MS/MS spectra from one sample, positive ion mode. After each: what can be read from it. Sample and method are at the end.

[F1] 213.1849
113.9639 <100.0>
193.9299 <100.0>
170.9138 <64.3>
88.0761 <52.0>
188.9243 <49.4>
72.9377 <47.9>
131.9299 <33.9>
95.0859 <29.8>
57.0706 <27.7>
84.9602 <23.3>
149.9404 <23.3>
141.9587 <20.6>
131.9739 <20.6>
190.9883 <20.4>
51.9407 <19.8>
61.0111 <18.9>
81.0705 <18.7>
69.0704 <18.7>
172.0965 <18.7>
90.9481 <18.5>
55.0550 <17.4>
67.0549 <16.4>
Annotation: By mass alone: 95.0859 C7H11+, 81.0705 C6H9+, 69.0704 C5H9+, 67.0549 C5H7+, 57.0706 C4H9+, 55.0550 C4H7+. Retention 6.9 min.

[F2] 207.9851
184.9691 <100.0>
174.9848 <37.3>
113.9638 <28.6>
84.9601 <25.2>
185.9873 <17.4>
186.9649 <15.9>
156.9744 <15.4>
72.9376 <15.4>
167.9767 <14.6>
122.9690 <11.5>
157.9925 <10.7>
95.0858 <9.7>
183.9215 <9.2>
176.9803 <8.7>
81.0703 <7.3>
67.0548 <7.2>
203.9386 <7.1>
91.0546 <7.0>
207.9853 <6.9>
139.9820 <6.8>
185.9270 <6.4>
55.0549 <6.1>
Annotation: Reads as inorganic or metal-containing ion. Retention 6.9 min.

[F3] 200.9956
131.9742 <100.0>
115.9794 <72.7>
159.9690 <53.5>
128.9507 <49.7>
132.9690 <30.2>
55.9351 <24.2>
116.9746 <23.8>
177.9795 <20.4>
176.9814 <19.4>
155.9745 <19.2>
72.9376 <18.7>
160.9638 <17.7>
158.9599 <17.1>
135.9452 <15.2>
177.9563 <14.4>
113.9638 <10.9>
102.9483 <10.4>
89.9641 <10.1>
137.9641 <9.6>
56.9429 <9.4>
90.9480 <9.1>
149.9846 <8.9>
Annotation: Reads as inorganic or metal-containing ion. Retention 6.9 min.

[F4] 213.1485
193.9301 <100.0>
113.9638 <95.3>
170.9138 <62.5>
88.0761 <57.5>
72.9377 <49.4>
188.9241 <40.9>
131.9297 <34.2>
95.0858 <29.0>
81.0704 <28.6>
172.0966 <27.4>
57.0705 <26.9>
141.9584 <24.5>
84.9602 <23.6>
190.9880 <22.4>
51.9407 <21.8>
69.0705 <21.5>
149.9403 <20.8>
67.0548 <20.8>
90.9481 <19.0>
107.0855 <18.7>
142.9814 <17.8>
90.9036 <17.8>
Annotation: Best ion formula, uncertain: C12H21O3+. The call may need more than this one scan. Much of the strong signal is not assigned to this ion. Retention 6.9 min.

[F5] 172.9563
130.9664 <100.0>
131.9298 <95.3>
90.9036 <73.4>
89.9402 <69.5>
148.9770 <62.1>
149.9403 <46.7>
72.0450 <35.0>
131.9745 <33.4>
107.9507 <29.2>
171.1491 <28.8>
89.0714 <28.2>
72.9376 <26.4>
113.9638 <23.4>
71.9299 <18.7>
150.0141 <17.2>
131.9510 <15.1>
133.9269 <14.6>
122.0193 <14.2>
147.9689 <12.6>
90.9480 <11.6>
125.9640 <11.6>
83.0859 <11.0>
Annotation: Reads as inorganic or metal-containing ion. Retention 6.9 min.

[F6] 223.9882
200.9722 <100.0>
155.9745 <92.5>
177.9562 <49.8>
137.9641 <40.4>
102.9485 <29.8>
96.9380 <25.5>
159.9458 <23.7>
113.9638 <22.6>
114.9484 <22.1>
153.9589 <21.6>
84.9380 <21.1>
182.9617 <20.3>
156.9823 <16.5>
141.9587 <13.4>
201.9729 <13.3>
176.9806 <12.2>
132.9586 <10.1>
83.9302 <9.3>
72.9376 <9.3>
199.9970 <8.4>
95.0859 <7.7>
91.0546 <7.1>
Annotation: Reads as inorganic or metal-containing ion. Retention 6.9 min.

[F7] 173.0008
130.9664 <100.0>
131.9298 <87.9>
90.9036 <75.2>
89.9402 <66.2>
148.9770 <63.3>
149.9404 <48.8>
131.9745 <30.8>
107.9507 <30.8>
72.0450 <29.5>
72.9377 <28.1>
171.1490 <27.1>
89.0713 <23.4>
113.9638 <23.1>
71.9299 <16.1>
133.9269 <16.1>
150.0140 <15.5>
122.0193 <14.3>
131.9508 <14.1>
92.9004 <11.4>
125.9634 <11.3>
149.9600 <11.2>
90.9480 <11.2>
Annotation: Reads as inorganic or metal-containing ion. Retention 6.9 min.

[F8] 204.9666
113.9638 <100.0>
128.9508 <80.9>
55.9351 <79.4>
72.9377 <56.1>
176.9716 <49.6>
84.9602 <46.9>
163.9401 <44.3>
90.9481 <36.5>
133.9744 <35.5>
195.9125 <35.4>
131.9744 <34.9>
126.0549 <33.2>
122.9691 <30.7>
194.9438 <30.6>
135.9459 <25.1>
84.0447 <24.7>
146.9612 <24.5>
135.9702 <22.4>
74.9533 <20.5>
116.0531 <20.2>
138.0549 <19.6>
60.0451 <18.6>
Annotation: Reads as inorganic or metal-containing ion. Retention 6.9 min.

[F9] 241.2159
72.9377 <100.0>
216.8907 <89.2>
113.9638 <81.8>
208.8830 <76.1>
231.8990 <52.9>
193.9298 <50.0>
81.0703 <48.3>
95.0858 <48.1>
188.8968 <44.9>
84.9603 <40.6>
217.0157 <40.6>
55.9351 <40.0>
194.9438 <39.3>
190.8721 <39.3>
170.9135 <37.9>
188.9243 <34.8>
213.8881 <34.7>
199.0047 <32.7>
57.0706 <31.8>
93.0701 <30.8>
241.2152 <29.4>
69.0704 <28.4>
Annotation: Best ion formula, uncertain: C15H29O2+. Much of the strong signal is not assigned to this ion. Retention 6.9 min.

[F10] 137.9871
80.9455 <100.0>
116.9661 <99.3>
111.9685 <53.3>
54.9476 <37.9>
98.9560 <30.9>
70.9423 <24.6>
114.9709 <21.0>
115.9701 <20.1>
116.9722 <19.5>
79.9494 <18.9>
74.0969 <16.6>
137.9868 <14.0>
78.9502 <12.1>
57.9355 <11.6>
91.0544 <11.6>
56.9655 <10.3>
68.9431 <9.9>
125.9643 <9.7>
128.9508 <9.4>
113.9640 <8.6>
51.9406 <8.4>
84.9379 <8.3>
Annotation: Reads as inorganic or metal-containing ion. Retention 6.9 min.

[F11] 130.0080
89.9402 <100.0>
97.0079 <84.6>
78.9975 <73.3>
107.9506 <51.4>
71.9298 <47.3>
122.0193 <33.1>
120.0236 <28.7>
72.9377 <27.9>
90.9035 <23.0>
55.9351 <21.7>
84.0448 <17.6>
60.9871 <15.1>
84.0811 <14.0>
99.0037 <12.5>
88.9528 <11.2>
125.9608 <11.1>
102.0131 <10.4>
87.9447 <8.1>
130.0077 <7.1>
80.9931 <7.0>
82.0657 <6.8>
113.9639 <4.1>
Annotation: Precursor loses CO to 102.0131. Retention 6.9 min.

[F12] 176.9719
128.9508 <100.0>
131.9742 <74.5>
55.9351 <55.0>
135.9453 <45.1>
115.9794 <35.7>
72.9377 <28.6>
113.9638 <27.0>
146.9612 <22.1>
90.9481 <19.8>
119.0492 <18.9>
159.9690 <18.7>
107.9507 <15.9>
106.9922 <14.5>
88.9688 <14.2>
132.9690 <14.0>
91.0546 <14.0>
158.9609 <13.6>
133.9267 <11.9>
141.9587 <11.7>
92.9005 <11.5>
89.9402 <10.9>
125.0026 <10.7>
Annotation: Reads as inorganic or metal-containing ion. Retention 6.9 min.

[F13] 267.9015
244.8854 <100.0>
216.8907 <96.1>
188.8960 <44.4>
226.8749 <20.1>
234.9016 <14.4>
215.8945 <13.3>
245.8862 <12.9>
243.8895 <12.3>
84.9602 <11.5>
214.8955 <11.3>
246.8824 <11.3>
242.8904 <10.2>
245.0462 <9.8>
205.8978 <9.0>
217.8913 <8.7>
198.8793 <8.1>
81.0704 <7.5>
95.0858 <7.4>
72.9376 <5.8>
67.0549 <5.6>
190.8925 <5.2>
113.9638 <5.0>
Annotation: Reads as inorganic or metal-containing ion. Retention 6.9 min.

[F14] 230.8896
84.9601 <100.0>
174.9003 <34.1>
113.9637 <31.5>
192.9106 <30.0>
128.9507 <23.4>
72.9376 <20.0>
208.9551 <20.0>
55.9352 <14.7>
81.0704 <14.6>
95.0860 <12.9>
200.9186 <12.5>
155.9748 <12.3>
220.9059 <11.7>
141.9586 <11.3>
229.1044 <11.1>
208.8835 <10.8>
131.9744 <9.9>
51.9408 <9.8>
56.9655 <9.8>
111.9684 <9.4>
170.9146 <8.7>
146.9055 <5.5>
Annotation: Reads as inorganic or metal-containing ion. Retention 7.0 min.

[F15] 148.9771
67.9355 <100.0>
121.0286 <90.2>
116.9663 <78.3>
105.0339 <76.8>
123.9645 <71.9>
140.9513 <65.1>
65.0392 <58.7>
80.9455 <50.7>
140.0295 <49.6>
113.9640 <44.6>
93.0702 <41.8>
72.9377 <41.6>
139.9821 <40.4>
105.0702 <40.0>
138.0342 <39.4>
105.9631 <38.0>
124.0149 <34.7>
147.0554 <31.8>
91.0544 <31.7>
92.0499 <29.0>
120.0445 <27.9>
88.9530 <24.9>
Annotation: Unassigned. Retention 7.0 min.

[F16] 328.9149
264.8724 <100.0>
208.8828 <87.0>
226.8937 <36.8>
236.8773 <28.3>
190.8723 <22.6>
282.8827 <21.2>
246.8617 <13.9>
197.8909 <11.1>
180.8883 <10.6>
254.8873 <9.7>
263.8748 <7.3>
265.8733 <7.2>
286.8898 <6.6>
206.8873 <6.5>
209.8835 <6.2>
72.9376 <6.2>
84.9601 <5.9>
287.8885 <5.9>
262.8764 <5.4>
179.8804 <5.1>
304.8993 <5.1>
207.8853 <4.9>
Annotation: Reads as inorganic or metal-containing ion. Retention 7.0 min.

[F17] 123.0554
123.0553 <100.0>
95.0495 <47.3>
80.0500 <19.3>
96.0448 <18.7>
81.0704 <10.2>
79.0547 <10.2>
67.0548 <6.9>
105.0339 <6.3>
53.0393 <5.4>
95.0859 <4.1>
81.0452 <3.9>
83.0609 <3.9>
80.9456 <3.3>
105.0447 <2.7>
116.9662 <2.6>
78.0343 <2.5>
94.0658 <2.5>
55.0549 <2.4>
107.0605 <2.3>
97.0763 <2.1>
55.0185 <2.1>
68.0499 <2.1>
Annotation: The ion is C6H7N2O+. Retention 7.0 min.

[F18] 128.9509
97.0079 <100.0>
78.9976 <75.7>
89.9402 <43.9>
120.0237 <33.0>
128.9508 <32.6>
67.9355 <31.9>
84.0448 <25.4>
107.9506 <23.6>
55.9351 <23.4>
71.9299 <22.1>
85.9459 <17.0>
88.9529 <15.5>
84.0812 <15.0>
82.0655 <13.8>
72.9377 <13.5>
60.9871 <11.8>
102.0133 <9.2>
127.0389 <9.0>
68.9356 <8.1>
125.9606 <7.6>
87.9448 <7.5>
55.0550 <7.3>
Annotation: Precursor loses HNCO to 85.9459. Retention 7.0 min.

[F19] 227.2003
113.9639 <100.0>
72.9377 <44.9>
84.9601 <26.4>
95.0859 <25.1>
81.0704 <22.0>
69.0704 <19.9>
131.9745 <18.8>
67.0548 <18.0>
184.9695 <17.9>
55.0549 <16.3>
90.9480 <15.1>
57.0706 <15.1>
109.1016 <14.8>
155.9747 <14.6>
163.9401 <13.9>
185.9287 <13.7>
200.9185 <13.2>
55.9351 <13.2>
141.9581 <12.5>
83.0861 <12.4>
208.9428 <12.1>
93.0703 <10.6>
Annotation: Ion C14H27O2+, likely [M+H]+ of C14H26O2; structure open. Much of the strong signal is not assigned to this ion. Retention 7.0 min.

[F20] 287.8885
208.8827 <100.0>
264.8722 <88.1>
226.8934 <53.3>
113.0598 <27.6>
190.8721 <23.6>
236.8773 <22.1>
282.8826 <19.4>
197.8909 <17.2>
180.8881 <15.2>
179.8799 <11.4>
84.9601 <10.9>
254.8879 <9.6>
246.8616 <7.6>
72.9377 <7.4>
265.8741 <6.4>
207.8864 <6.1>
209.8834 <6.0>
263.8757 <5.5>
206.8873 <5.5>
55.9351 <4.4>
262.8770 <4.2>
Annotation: Reads as inorganic or metal-containing ion. Retention 7.0 min.

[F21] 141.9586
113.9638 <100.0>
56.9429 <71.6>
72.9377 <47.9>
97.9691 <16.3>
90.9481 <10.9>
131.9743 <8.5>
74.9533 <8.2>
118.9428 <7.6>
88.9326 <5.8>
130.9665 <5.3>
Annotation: Reads as inorganic or metal-containing ion. Retention 7.0 min.

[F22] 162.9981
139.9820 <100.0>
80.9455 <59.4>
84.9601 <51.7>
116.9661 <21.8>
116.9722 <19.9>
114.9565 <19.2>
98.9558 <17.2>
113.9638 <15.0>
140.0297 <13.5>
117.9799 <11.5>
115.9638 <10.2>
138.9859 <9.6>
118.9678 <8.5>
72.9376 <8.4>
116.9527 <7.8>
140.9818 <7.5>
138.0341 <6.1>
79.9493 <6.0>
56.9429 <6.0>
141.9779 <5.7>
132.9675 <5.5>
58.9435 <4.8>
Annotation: Reads as inorganic or metal-containing ion. Retention 7.0 min.

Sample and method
Instrument: Q Exactive
Study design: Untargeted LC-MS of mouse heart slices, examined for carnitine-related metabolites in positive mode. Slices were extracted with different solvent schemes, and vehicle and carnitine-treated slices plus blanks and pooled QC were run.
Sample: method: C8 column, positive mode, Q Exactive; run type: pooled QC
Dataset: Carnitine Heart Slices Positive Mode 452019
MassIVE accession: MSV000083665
